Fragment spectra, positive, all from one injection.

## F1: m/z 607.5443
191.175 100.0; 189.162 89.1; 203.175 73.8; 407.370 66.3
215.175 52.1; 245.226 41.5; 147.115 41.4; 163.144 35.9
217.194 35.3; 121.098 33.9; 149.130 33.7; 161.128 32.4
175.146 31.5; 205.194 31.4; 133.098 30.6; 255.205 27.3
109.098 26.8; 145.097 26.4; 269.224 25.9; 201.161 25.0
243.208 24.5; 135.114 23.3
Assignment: Likely formula C42H70O2 ([M+H]+, ion C42H71O2+). Much of the strong signal is not assigned to this ion. tR 9.0 min.

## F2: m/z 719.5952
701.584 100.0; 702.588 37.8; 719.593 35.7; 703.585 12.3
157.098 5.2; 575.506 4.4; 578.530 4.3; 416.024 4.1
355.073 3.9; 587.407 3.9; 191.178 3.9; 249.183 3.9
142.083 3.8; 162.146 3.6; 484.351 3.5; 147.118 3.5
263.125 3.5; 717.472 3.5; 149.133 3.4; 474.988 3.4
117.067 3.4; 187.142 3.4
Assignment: Mass differences fit H2O to 701.584. Candidate ion formulas, none certain: C46H80NaO4+ (score 0.24, explains 64%). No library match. tR 9.0 min.

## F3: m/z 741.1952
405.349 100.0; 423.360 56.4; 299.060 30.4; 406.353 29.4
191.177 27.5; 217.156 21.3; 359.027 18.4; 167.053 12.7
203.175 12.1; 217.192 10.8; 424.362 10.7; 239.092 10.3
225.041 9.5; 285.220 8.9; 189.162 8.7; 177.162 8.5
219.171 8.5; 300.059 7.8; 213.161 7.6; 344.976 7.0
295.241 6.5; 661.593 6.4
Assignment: Reads as siloxane background ion. This scan alone may not settle the call. tR 9.1 min.

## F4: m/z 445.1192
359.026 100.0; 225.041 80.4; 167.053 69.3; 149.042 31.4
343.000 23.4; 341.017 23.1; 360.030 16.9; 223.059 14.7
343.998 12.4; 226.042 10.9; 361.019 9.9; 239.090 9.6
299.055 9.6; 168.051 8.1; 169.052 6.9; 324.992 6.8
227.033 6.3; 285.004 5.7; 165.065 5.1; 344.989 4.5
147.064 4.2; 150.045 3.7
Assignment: Reads as siloxane background ion. tR 9.1 min.

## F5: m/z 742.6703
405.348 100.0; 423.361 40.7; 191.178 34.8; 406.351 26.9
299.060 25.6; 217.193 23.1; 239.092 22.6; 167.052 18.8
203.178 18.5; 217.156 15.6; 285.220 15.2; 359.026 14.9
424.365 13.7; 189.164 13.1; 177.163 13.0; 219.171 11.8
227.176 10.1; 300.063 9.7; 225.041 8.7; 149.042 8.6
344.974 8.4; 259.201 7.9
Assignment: The ion is C48H88NO4+. This scan alone may not settle the call. tR 9.1 min.

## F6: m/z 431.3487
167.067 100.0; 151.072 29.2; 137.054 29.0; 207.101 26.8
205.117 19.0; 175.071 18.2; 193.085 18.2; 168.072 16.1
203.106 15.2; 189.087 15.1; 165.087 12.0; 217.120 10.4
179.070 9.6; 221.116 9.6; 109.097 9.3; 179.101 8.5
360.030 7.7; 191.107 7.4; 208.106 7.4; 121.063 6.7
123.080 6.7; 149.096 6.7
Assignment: The ion is C28H47O3+. This scan alone may not settle the call. Much of the strong signal is not assigned to this ion. tR 9.2 min.

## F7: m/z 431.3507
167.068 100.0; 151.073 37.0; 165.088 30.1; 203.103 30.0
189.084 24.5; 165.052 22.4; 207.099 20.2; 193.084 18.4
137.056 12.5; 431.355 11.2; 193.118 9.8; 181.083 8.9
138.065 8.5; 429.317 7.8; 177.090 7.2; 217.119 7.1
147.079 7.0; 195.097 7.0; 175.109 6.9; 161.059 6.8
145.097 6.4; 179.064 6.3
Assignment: Tentative composition C28H47O3+. This scan alone may not settle the call. Much of the strong signal is not assigned to this ion. tR 9.2 min.

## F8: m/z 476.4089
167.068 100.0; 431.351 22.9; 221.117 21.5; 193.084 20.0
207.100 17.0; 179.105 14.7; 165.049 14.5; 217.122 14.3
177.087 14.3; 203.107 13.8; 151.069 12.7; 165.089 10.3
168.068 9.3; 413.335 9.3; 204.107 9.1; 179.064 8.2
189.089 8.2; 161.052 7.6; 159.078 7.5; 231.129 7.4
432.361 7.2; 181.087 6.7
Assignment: Tentative composition C30H54NO3+. Much of the strong signal is not assigned to this ion. tR 9.2 min.

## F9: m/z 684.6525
282.278 100.0 = C18H36NO+; 300.289 36.8 = C18H38NO2+; 264.268 32.9 = C18H34N+; 666.643 31.9
283.281 15.2; 667.645 14.4; 265.271 13.1; 648.630 8.0 = C42H82NO3+ (loss of 2 H2O)
252.265 6.9; 223.062 6.1; 299.067 5.6; 355.067 5.4
270.276 5.2; 224.069 5.1; 97.062 4.9; 167.056 4.4
630.629 4.1; 239.088 4.1; 649.633 3.9; 226.034 3.6
147.113 3.5; 585.490 3.5
Assignment: Tentatively the lipid Cer 42:0;O4 (C42H85NO5, [M+H]+). tR 9.3 min.

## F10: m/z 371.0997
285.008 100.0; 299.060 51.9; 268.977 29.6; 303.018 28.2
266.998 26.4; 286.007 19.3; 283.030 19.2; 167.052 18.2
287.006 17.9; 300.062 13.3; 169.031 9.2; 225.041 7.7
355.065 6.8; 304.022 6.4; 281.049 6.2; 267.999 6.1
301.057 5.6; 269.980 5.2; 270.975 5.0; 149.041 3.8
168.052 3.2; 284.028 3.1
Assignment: Reads as siloxane background ion. tR 9.3 min.

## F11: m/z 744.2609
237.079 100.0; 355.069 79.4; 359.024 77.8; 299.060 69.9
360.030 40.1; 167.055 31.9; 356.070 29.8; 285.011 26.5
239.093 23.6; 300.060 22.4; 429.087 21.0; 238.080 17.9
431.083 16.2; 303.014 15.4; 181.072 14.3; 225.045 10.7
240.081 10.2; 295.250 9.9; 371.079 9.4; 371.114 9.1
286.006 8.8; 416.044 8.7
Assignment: Reads as siloxane background ion. tR 9.3 min.

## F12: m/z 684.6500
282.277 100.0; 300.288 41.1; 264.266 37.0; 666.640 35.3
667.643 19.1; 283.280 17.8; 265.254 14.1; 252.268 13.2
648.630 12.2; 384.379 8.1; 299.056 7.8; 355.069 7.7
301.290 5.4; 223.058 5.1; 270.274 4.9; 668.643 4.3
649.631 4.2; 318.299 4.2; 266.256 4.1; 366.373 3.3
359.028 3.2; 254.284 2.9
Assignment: The ion is C42H86NO5+. This scan alone may not settle the call. tR 9.3 min.

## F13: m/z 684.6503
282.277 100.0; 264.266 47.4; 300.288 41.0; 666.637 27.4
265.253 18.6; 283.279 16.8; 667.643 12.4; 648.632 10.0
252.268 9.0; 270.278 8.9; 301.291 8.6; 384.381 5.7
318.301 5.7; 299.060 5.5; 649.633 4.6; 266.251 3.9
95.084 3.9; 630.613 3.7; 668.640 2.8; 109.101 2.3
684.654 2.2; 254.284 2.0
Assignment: The ion is C42H86NO5+. This scan alone may not settle the call. tR 9.4 min.

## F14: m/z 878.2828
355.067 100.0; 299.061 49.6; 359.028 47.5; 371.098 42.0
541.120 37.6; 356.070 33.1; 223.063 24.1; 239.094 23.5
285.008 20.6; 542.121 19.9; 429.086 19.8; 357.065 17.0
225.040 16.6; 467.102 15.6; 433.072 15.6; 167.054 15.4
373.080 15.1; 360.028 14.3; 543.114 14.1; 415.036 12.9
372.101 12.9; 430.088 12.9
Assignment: Reads as siloxane background ion. tR 9.5 min.

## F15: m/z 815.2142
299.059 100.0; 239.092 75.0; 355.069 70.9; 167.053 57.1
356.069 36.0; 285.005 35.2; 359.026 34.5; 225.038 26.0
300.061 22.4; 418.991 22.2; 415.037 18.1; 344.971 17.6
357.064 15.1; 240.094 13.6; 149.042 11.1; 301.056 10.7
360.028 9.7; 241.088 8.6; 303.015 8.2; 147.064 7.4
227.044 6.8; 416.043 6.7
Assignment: Reads as siloxane background ion. tR 9.5 min.

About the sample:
MS platform: maXis
Run type: blank
Method: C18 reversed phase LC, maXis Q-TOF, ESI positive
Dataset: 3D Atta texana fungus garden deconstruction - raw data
Keywords: Atta texana, Fungus-growing Atta texana
MassIVE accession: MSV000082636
